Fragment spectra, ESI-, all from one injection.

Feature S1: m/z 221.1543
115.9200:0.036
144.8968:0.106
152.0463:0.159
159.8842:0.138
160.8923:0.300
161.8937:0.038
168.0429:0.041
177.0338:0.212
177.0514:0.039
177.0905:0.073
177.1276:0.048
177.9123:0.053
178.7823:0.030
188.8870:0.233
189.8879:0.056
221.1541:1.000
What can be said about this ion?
Tentative composition C14H21O2-. May be an in-source fragment. The spectrum may be mixed. RT 1011 s. Energy setting: 25.

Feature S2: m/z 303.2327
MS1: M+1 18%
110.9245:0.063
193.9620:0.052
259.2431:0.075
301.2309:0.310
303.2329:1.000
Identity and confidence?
Tentative composition C20H31O2-. A better scan would help confirm this. RT 1018 s. Energy setting: 25.

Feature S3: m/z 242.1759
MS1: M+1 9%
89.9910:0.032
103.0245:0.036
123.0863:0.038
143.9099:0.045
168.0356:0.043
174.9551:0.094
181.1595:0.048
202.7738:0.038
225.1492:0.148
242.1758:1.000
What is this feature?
Tentative composition C13H24NO3-. A better scan would help confirm this. RT 1011 s. Energy setting: 25.

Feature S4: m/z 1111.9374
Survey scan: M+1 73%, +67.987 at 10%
78.9578:0.052
116.8791:0.045
168.0424:0.131 [C4H11NO4P-]
283.2642:0.355 [C18H35O2-]
301.2225:0.125
767.6429:0.637 [C45H88N2O5P-]
1051.9171:1.000 [C63H124N2O7P- loss of C2H4O2]
1052.1720:0.046
What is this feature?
Tentative composition C65H128N2O9P-. Estimated probability 0.58. RT 1009 s. Energy setting: 25.
Structure candidates for C64H127N2O7P [M+HCOO]-, most likely first: CCCCCCCCCCCCC=CC(OC(=O)CCCCCCCCCCCCCCCCC)C(COP(=O)([O-])OCC[N+](C)(C)C)NC(=O)CCCCCCCCCCCCCCCCCCCCCCC, p=25% | something else, p=75%

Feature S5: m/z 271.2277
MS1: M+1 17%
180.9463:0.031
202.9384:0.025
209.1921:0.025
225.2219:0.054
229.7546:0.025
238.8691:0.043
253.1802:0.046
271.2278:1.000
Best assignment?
Tentative composition C16H31O3-. RT 1006 s. Energy setting: 25.

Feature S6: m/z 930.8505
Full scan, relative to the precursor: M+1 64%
255.2027:0.061
255.2325:1.000 [C16H31O2-]
301.2177:0.057 [C20H29O2-]
What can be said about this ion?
Tentative composition C59H112NO6-. Estimated probability 0.55. RT 1005 s. Energy setting: 25.

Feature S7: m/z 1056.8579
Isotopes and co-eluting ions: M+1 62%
255.2329:0.891 [C16H31O2-]
438.8441:0.250
533.5297:0.475
603.9097:0.267
840.4837:0.278
996.8367:1.000 [C59H115NO8P- loss of C2H4O2]
Identity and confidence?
Tentative composition C61H119NO10P-. Estimated probability 0.84. RT 1004 s. Energy setting: 25.

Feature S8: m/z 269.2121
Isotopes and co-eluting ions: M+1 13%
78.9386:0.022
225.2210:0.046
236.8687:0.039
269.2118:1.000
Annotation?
Composition C16H29O3-; not identified further. A better scan would help confirm this. RT 1016 s. Energy setting: 25.

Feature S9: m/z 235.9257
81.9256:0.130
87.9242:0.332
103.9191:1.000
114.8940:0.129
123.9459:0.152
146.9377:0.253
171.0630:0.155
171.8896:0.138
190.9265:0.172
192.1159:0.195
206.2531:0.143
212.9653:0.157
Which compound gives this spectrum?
Reads as inorganic or metal-containing ion. Estimated probability 0.80. The spectrum may be mixed. RT 1023 s. Energy setting: 25.

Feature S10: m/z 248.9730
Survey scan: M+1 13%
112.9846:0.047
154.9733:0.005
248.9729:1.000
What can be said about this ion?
Reads as inorganic or metal-containing ion. A better scan would help confirm this. Estimated probability 0.78. RT 1010 s. Energy setting: 25.

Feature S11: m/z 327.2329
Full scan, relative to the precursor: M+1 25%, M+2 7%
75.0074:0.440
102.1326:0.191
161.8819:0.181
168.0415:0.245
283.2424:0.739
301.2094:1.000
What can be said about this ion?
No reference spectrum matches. Formula: undetermined. Neutral losses: CO2 to 283.2424. RT 1008 s. Energy setting: 25.

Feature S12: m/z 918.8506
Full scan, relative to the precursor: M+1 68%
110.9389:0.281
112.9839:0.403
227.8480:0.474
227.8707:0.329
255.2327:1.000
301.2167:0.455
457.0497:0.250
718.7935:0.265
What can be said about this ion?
Tentative composition C58H112NO6-. A better scan would help confirm this. RT 1019 s. Energy setting: 25.

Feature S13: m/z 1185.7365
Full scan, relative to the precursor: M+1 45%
79.1062:0.226
117.0197:0.210 [C4H5O4-]
152.9957:1.000 [C3H6O5P-]
158.9105:0.214
241.1179:0.239
253.7421:0.215
279.2339:0.727
301.2020:0.757 [C16H29O5-]
385.1648:0.260 [C22H25O6-]
389.1902:0.257 [C29H25O-]
433.2389:0.344 [C28H33O4-]
580.6620:0.226
695.4604:0.480
865.6125:0.233 [C53H86O7P-]
1185.7329:0.440 [precursor]
What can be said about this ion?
C63H111O16P2-; most likely C63H112O16P2 as [M-H]-. No structure assigned. Estimated probability 0.71. RT 1004 s. Energy setting: 25.
Structure candidates for C63H112O16P2 [M-H]-, most likely first: CCCCCC=CCC=CCCCCCCCC(=O)OCC(O)COP(=O)(O)OCC(O)COP(=O)(O)OCC(COC(=O)CCCCCCCC=CCC=CCCCCC)OC(=O)CCCCCCCC=CCC=CCCCCC, p=29% | 1,2,2'-trilinoleoyl-,1'-monolysocardiolipin, CCCCCC=CCC=CCCCCCCCC(=O)OCC(COP(=O)(O)OCC(O)COP(=O)(O)OCC(CO)OC(=O)CCCCCCCC=CCC=CCCCCC)OC(=O)CCCCCCCC=CCC=CCCCCC, p=5% | CCC=CCC=CCC=CCCCCCCCC(=O)OC(COC(=O)CCCCCCCCCC=CCCCCCC)COP(=O)(O)OCC(O)COP(=O)(O)OCC(O)COC(=O)CCCCCCCC=CCC=CCCCCC, p=4% | something else, p=62%

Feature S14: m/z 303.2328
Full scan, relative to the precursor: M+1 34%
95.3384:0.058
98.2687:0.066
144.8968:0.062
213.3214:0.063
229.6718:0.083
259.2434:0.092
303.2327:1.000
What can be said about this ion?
Tentative composition C20H31O2-. A better scan would help confirm this. RT 1025 s. Energy setting: 25.

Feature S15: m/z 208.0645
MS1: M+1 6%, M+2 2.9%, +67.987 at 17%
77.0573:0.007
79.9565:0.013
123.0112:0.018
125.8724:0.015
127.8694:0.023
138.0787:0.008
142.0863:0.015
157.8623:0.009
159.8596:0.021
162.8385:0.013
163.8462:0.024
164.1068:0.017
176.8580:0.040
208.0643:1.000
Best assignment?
Reads as inorganic or metal-containing ion. Estimated probability 0.80. RT 1010 s. Energy setting: 25.

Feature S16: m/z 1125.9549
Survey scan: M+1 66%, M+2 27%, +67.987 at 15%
78.9575:0.083
147.8483:0.050
168.0421:0.079 [C4H11NO4P-]
233.2242:0.052 [C12H29N2O2-]
283.2629:0.300
301.1965:0.094 [C23H25-]
301.2386:0.225 [C17H33O4-]
781.6588:0.617 [C46H90N2O5P-]
853.5923:0.056
1065.9287:1.000 [C64H126N2O7P- loss of C2H4O2]
Which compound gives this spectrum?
[M+HCOO]- of C65H129N2O7P; a weak lead is CCCCCCCCCCCCCC=CC(OC(=O)CCCCCCCCCCCCCCCCC)C(COP(=O)([O-])OCC[N+](C)(C)C)NC(=O)CCCCCCCCCCCCCCCCCCCCCCC or something close to it. Estimated probability 0.51. RT 1021 s. Energy setting: 25.
Structure candidates for C65H129N2O7P [M+HCOO]-, most likely first: CCCCCCCCCCCCCC=CC(OC(=O)CCCCCCCCCCCCCCCCC)C(COP(=O)([O-])OCC[N+](C)(C)C)NC(=O)CCCCCCCCCCCCCCCCCCCCCCC, p=16% | CCCCCCCCCCCC=CC(OC(=O)CCCCCCCCCCCCCCCCC)C(COP(=O)([O-])OCC[N+](C)(C)C)NC(=O)CCCCCCCCCCCCCCCCCCCCCCCCC, p=7% | something else, p=77%

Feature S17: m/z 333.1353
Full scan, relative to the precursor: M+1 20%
79.9998:0.098
106.1068:0.087
112.9847:0.116 [C2H2NaO4-]
141.8365:0.099
144.9491:0.097
265.1478:1.000 [C12H25O4S- loss of CHNaO2]
301.2312:0.231
What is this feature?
Tentative composition C13H26NaO6S-. This ion alone may not settle the call. Estimated probability 0.83. RT 1002 s. Energy setting: 25.

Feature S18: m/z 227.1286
96.8894:0.095
106.1032:0.085
110.9283:0.089
112.9849:0.157
115.9198:0.226
130.9828:0.171
158.9774:0.662
165.1281:0.304 [C11H17O- loss of CH2O3]
183.1022:0.207 [C10H15O3- loss of C2H4O]
183.1384:1.000 [C11H19O2- loss of CO2]
209.1189:0.119 [C12H17O3- loss of H2O]
227.1285:0.983 [precursor]
What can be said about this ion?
A weak lead: FA 12:2;O2, C12H20O4, [M-H]-. Estimated probability 0.53. The spectrum may be mixed. RT 1010 s. Energy setting: 25.

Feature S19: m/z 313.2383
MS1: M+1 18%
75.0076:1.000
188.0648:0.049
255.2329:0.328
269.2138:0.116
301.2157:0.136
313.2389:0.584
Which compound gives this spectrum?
Tentative composition C18H33O4-. A better scan would help confirm this. RT 1019 s. Energy setting: 25.

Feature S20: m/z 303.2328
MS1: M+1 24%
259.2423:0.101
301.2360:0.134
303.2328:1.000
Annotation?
Tentative composition C20H31O2-. A better scan would help confirm this. RT 1008 s. Energy setting: 25.

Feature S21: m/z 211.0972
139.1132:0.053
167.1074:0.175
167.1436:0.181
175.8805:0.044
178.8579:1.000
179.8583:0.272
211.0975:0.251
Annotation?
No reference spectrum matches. Formula: undetermined. The spectrum may be mixed. RT 1007 s. Energy setting: 25.

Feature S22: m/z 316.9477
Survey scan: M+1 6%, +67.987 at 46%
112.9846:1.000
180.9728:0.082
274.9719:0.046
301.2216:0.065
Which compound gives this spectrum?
Reads as inorganic or metal-containing ion. A better scan would help confirm this. Estimated probability 0.78. RT 1026 s. Energy setting: 25.

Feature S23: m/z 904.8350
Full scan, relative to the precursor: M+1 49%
144.8983:0.066
159.9081:0.054
229.2841:0.095
255.2323:1.000 [C16H31O2-]
283.2662:0.079
313.9251:0.058
529.2160:0.060
889.0165:0.065
902.9434:0.067
Identity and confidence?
Tentative composition C57H110NO6-. Estimated probability 0.71. RT 1008 s. Energy setting: 25.

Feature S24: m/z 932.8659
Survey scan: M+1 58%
255.2325:1.000 [C16H31O2-]
283.2643:0.315 [C18H35O2-]
384.3577:0.045
Identity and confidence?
Tentative composition C59H114NO6-. Likely class: Fatty Acyls. Estimated probability 0.84. RT 1024 s. Energy setting: 25.

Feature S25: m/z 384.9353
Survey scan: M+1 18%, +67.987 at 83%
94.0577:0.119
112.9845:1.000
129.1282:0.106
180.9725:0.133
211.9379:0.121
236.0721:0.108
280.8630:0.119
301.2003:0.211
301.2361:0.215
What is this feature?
Reads as inorganic or metal-containing ion. Estimated probability 0.80. RT 1025 s. Energy setting: 25.

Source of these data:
Sample origin: Mus musculus
Instrument: Thermo Q Exactive Plus Orbitrap
Genotype: wild type
Treatment: 24 h fasting then N-acetylcysteine
Method: negative mode, reversed phase C18
Time: 3 h NAC
Material: liver
Run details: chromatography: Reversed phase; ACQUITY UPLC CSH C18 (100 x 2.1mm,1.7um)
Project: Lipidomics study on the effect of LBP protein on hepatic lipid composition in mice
